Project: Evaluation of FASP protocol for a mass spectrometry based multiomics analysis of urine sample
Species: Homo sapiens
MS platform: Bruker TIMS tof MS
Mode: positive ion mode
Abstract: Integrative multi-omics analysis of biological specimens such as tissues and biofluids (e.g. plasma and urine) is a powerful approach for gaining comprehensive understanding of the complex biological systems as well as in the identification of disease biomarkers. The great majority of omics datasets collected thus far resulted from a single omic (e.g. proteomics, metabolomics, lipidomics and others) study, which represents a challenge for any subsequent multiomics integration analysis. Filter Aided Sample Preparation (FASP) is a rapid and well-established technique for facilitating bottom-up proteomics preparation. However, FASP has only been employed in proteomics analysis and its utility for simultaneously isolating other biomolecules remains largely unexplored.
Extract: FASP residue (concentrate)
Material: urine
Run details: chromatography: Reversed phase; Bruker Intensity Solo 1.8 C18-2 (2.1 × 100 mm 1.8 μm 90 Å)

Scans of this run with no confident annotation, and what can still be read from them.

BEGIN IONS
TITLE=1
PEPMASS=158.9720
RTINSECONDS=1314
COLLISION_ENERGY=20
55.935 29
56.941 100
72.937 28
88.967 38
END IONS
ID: Reads as inorganic or metal-containing ion. Estimated probability 0.65.

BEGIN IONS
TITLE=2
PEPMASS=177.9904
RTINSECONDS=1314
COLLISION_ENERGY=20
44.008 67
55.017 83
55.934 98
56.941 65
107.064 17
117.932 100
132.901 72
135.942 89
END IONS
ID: Reads as inorganic or metal-containing ion. Estimated probability 0.65.

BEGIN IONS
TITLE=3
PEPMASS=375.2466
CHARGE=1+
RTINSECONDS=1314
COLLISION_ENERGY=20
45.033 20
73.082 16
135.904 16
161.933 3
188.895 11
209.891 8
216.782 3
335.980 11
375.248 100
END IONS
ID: Ion formula probably C21H36NaO4+. This ion alone may not settle the call.

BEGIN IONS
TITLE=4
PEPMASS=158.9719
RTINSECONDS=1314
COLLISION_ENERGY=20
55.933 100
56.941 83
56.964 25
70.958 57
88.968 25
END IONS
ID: Reads as inorganic or metal-containing ion. Estimated probability 0.80.

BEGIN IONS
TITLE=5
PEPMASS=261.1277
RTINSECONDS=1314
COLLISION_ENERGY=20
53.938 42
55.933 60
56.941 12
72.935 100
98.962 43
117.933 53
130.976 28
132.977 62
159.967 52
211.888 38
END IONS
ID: Ion formula probably C10H22NaO6+. This ion alone may not settle the call. Much of the strong signal is not assigned to this ion.

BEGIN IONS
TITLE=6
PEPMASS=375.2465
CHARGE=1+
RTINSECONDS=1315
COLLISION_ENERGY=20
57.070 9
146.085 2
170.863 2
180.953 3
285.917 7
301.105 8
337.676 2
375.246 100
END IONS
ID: Ion formula probably C21H36NaO4+. This ion alone may not settle the call.

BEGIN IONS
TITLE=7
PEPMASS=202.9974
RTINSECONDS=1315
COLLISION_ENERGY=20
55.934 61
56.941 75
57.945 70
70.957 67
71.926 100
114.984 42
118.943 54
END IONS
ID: Reads as inorganic or metal-containing ion. Estimated probability 0.65.

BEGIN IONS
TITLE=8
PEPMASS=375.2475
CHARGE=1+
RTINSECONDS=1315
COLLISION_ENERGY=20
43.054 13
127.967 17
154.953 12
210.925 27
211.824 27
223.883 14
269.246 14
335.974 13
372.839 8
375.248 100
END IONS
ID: Ion formula probably C21H36NaO4+. This ion alone may not settle the call.

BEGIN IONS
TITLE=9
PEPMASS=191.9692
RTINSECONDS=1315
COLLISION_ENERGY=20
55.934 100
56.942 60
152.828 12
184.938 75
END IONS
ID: Reads as inorganic or metal-containing ion. Estimated probability 0.65.

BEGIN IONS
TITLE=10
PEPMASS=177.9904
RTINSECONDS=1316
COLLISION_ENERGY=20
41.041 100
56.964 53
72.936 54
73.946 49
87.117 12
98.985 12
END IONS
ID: Reads as inorganic or metal-containing ion. Estimated probability 0.65.

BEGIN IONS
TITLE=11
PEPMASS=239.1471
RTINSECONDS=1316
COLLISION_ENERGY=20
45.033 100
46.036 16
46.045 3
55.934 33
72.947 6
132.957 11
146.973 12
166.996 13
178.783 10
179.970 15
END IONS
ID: C10H23O6+; most likely C10H22O6 as [M+H]+. No structure assigned. A better scan would help confirm this. Estimated probability 0.92.
Possible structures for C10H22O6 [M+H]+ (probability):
pentaethylene glycol, OCCOCCOCCOCCOCCO 0.46
not listed 0.54

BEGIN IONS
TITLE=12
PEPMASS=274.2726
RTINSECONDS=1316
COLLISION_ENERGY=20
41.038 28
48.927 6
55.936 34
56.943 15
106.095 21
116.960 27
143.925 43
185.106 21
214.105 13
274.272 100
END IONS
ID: Ion formula probably C16H36NO2+. A better scan would help confirm this. Much of the strong signal is not assigned to this ion.

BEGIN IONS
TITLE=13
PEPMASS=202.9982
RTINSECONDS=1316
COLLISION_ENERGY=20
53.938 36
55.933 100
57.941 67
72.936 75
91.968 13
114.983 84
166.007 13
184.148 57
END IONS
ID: Reads as inorganic or metal-containing ion. Estimated probability 0.65.

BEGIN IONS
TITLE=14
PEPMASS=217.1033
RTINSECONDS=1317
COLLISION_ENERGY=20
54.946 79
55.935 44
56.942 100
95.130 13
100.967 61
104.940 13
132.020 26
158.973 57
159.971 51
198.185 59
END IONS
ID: Reads as inorganic or metal-containing ion. A better scan would help confirm this. Estimated probability 0.77.

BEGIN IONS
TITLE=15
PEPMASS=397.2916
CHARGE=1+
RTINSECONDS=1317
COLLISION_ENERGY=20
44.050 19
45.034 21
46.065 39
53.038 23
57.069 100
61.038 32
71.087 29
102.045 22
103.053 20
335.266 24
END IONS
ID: Ion formula probably C23H41O5+. A better scan would help confirm this.

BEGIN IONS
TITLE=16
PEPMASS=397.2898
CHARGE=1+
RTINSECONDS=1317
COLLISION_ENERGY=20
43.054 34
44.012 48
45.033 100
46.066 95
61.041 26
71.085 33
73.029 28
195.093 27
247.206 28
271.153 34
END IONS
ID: Ion formula probably C23H41O5+. A better scan would help confirm this.

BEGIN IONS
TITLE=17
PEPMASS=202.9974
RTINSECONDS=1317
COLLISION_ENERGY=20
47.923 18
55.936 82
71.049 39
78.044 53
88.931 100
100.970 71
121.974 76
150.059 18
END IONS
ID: Reads as inorganic or metal-containing ion. Estimated probability 0.65.

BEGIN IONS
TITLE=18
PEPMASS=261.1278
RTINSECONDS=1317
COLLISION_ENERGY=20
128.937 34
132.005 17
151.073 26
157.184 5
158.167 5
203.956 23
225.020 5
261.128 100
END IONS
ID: Ion formula probably C10H22NaO6+. This ion alone may not settle the call.

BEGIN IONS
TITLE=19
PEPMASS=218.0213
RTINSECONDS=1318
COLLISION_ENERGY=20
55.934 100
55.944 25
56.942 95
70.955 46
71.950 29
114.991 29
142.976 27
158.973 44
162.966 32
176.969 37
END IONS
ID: Reads as inorganic or metal-containing ion. Estimated probability 0.65.

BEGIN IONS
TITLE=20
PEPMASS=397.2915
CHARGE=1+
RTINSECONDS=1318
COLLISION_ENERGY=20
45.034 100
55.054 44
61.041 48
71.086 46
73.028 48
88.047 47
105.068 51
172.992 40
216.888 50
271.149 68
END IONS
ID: Fragment formulas: 105.068 C8H9+, 45.034 C2H5O+. Ion formula probably C23H41O5+.

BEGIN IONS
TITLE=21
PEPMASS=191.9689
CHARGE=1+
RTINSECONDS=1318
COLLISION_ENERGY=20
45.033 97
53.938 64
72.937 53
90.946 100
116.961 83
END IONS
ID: Reads as inorganic or metal-containing ion. Estimated probability 0.65.

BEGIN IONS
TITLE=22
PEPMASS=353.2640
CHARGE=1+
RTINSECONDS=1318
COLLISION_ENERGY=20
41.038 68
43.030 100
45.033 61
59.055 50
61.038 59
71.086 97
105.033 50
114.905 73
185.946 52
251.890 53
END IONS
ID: Ion formula probably C21H37O4+. This ion alone may not settle the call. Much of the strong signal is not assigned to this ion.

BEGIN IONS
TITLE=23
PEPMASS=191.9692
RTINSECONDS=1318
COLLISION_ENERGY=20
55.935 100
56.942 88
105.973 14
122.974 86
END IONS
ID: Reads as inorganic or metal-containing ion. Estimated probability 0.65.

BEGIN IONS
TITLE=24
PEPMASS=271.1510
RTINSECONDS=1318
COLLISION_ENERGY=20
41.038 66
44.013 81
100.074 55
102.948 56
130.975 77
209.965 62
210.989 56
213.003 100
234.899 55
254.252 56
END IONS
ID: Low-mass fragments fit 41.038 C3H5+.

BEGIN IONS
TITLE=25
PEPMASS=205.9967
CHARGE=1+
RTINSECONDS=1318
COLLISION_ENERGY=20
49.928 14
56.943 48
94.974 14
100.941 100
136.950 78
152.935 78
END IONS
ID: Reads as inorganic or metal-containing ion. Estimated probability 0.65.

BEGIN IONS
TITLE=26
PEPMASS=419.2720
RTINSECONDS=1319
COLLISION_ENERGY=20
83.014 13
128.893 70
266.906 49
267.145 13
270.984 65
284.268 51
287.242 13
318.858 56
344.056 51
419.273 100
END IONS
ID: Ion formula probably C23H40NaO5+. This ion alone may not settle the call. Much of the strong signal is not assigned to this ion.

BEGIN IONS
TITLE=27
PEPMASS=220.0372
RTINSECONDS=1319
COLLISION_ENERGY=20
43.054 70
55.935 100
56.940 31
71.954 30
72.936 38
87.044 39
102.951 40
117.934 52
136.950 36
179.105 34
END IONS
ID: Reads as inorganic or metal-containing ion. A better scan would help confirm this. Estimated probability 0.78.

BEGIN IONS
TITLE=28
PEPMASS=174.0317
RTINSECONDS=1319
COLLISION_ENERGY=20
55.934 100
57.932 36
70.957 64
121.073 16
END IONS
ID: Reads as inorganic or metal-containing ion. A better scan would help confirm this. Estimated probability 0.78.

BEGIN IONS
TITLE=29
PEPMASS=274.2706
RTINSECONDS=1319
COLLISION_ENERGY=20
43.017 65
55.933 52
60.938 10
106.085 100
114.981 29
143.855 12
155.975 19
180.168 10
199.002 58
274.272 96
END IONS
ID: Ion formula probably C16H36NO2+. A better scan would help confirm this. The spectrum may be mixed.

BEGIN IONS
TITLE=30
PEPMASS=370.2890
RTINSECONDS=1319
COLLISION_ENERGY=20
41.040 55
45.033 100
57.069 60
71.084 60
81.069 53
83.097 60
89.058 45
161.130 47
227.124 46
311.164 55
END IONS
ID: Low-mass fragments fit 81.069 C6H9+, 57.069 C4H9+, 45.033 C2H5O+.

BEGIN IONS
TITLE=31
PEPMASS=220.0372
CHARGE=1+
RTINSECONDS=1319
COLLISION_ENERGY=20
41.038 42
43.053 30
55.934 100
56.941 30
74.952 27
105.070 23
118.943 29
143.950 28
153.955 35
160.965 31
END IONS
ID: Reads as inorganic or metal-containing ion. Estimated probability 0.65.

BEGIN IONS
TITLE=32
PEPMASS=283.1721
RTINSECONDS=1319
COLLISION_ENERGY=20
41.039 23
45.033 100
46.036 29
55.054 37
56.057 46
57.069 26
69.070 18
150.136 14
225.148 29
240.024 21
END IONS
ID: Low-mass fragments fit 55.054 C4H7+, 45.033 C2H5O+, 41.039 C3H5+.

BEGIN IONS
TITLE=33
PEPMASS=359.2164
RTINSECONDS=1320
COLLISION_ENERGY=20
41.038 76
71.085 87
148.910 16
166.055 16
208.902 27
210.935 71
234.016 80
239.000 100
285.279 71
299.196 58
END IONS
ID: Losses from the precursor: C2H4O2 to 299.196. Low-mass fragments fit 71.085 C5H11+, 41.038 C3H5+.

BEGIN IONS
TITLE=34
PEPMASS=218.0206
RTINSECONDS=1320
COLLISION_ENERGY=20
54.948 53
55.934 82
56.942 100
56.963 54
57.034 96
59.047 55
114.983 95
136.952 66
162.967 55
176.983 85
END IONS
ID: Reads as inorganic or metal-containing ion. Estimated probability 0.65.
